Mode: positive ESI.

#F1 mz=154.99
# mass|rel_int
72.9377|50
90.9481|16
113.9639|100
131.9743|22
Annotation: Likely inorganic or metal-containing ion. It comes off at 431 s.

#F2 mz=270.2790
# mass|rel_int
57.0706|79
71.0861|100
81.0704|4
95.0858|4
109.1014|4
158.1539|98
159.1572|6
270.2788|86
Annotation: Small ions: 158.1539 C9H20NO+, 71.0861 C5H11+. It comes off at 434 s.

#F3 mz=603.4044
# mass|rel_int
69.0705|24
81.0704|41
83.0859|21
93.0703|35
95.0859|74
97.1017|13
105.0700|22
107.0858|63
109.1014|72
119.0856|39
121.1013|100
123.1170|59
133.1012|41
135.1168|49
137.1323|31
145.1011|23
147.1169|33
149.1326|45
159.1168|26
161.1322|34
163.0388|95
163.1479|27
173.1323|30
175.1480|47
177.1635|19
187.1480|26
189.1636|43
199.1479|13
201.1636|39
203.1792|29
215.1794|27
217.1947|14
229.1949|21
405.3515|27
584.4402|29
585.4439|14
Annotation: Small ions: 173.1323 C13H17+, 163.1479 C12H19+, 161.1322 C12H17+, 159.1168 C12H15+, 149.1326 C11H17+, 137.1323 C10H17+, 123.1170 C9H15+, 119.0856 C9H11+, 109.1014 C8H13+, 107.0858 C8H11+, 105.0700 C8H9+, 97.1017 C7H13+, 95.0859 C7H11+, 93.0703 C7H9+, 83.0859 C6H11+, 81.0704 C6H9+, 69.0705 C5H9+. It comes off at 434 s.

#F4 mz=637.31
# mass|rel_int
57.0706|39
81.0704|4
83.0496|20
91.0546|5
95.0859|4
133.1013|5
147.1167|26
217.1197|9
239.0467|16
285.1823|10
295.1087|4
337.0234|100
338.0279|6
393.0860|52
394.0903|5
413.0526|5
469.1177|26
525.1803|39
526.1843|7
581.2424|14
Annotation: Small ions: 83.0496 C5H7O+. It comes off at 436 s.

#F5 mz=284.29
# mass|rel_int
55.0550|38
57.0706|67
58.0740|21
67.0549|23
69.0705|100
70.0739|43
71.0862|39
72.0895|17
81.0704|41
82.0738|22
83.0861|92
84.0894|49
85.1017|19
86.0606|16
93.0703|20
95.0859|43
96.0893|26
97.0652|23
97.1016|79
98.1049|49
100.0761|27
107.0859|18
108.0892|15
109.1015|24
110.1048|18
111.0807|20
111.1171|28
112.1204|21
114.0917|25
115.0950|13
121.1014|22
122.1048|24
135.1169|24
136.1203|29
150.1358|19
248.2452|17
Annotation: Small ions: 83.0861 C6H11+, 81.0704 C6H9+, 71.0862 C5H11+, 69.0705 C5H9+, 67.0549 C5H7+. It comes off at 437 s.

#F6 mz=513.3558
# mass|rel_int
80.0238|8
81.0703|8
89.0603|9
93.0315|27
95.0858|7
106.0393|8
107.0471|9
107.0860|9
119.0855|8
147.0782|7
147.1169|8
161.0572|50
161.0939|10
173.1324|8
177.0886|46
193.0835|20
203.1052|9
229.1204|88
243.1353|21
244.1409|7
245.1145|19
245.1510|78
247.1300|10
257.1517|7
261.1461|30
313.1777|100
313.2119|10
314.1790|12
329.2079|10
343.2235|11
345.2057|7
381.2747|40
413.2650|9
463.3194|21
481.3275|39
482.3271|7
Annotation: Small ions: 173.1324 C13H17+, 119.0855 C9H11+, 107.0860 C8H11+, 95.0858 C7H11+, 89.0603 C4H9O2+, 81.0703 C6H9+. It comes off at 439 s.

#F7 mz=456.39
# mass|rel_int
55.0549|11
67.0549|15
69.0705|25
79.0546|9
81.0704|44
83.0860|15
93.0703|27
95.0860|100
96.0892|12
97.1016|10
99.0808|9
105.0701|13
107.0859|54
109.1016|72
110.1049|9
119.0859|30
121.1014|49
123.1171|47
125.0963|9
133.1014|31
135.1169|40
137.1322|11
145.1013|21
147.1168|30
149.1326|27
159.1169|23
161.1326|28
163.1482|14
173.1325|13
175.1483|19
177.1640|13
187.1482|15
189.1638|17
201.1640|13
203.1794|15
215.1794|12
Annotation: Tentative composition C31H51O2+. What was isolated is the M+1 isotope of that ion. It comes off at 439 s.

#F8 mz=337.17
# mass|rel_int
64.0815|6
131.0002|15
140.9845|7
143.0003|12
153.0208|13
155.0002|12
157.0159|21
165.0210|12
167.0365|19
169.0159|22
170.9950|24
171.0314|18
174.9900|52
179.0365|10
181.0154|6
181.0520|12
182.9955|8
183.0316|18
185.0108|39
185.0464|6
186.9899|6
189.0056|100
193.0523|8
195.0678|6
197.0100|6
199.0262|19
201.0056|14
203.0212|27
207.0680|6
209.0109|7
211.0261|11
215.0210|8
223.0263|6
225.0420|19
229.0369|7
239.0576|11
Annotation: Probably not a sample metabolite as such: nickel adduct ion, NiC15H35O2S+. It comes off at 440 s.

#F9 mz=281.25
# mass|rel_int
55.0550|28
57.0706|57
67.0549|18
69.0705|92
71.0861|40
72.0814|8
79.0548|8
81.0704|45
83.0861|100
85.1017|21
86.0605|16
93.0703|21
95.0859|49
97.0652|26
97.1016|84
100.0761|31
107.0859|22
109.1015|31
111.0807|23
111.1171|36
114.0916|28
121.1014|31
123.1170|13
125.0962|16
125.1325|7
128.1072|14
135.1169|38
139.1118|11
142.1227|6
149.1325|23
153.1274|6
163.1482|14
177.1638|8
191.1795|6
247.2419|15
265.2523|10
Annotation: Small ions: 83.0861 C6H11+, 81.0704 C6H9+, 79.0548 C6H7+, 72.0814 C4H10N+, 71.0861 C5H11+, 69.0705 C5H9+, 67.0549 C5H7+. It comes off at 440 s.

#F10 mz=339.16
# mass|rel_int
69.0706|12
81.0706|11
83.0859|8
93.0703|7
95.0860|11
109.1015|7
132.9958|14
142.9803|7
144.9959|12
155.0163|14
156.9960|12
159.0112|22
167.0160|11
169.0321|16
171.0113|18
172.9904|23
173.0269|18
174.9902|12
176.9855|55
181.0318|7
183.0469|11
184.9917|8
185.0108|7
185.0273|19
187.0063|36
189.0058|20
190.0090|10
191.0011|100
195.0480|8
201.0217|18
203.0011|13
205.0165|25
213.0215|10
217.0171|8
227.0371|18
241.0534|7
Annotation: Small ions: 109.1015 C8H13+, 95.0860 C7H11+, 93.0703 C7H9+, 83.0859 C6H11+. It comes off at 441 s.

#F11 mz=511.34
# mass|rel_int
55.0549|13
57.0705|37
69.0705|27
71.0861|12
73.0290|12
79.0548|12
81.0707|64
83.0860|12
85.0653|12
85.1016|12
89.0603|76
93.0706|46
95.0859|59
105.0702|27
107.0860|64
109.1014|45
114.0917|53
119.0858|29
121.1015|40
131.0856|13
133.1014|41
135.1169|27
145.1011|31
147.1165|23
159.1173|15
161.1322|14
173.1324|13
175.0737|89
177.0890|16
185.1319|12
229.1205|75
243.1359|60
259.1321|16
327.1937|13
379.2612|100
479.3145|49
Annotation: Small ions: 173.1324 C13H17+, 161.1322 C12H17+, 159.1173 C12H15+, 131.0856 C10H11+, 119.0858 C9H11+, 114.0917 C6H12NO+, 109.1014 C8H13+, 107.0860 C8H11+, 105.0702 C8H9+, 95.0859 C7H11+, 89.0603 C4H9O2+, 85.1016 C6H13+, 85.0653 C5H9O+, 83.0860 C6H11+, 79.0548 C6H7+, 73.0290 C3H5O2+, 71.0861 C5H11+, 69.0705 C5H9+. Commonly read as 89.0603 (polyethylene glycol unit), though other structures fit. It comes off at 441 s.

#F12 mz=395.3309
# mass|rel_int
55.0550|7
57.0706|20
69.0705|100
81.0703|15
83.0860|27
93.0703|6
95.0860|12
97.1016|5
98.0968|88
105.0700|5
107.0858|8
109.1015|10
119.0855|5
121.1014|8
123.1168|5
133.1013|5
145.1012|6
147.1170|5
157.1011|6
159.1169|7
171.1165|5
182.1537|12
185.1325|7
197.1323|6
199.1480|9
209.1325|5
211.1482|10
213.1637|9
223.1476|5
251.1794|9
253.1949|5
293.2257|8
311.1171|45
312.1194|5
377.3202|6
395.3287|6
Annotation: Small ions: 171.1165 C13H15+, 159.1169 C12H15+, 157.1011 C12H13+, 123.1168 C9H15+, 109.1015 C8H13+, 107.0858 C8H11+, 98.0968 C6H12N+, 97.1016 C7H13+, 95.0860 C7H11+, 93.0703 C7H9+, 83.0860 C6H11+, 81.0703 C6H9+, 69.0705 C5H9+. It comes off at 441 s.

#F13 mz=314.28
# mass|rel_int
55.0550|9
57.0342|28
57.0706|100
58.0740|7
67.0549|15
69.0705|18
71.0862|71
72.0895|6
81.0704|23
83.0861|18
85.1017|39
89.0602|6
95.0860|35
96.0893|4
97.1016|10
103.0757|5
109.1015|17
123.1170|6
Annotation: Small ions: 123.1170 C9H15+, 109.1015 C8H13+, 97.1016 C7H13+, 95.0860 C7H11+, 89.0602 C4H9O2+, 85.1017 C6H13+, 83.0861 C6H11+, 81.0704 C6H9+, 71.0862 C5H11+. It comes off at 444 s.

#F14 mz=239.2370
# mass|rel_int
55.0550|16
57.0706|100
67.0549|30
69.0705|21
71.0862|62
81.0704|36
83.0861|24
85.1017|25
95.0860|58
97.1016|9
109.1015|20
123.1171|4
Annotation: Small ions: 109.1015 C8H13+, 97.1016 C7H13+, 95.0860 C7H11+, 85.1017 C6H13+, 83.0861 C6H11+, 81.0704 C6H9+, 71.0862 C5H11+, 69.0705 C5H9+, 67.0549 C5H7+. It comes off at 444 s.

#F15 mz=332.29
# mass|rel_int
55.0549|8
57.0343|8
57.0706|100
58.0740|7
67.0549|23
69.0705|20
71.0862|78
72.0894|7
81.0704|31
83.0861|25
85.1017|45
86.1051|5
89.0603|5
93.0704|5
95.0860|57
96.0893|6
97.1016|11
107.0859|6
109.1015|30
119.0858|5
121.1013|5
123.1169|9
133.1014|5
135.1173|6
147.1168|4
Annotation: Small ions: 123.1169 C9H15+, 109.1015 C8H13+, 107.0859 C8H11+, 97.1016 C7H13+, 95.0860 C7H11+, 85.1017 C6H13+, 83.0861 C6H11+, 81.0704 C6H9+, 71.0862 C5H11+, 69.0705 C5H9+, 67.0549 C5H7+. It comes off at 444 s.

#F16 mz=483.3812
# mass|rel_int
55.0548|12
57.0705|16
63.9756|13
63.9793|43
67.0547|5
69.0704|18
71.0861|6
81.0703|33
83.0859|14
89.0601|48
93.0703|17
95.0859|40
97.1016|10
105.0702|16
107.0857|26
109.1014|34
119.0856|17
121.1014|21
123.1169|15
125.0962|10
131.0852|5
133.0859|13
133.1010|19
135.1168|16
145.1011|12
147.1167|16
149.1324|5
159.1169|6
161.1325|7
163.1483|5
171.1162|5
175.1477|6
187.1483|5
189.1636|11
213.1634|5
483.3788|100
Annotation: Small ions: 163.1483 C12H19+, 161.1325 C12H17+, 159.1169 C12H15+, 149.1324 C11H17+, 131.0852 C10H11+, 125.0962 C8H13O+, 123.1169 C9H15+, 119.0856 C9H11+, 109.1014 C8H13+, 107.0857 C8H11+, 105.0702 C8H9+, 97.1016 C7H13+, 95.0859 C7H11+, 93.0703 C7H9+, 89.0601 C4H9O2+, 83.0859 C6H11+, 81.0703 C6H9+, 71.0861 C5H11+, 69.0704 C5H9+, 67.0547 C5H7+, 57.0705 C4H9+, 55.0548 C4H7+. Commonly read as 89.0601 (polyethylene glycol unit), though other structures fit. It comes off at 446 s.

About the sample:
Organism or sample type: Euphorbiaceae
MS platform: Q-Exactive Plus
Study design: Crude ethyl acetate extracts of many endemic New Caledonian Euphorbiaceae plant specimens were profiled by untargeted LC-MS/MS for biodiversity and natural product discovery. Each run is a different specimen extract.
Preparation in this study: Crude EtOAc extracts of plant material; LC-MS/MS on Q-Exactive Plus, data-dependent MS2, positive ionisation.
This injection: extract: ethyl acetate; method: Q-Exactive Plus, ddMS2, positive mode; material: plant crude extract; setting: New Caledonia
Data set: New Caledonian Euphorbiaceae part2
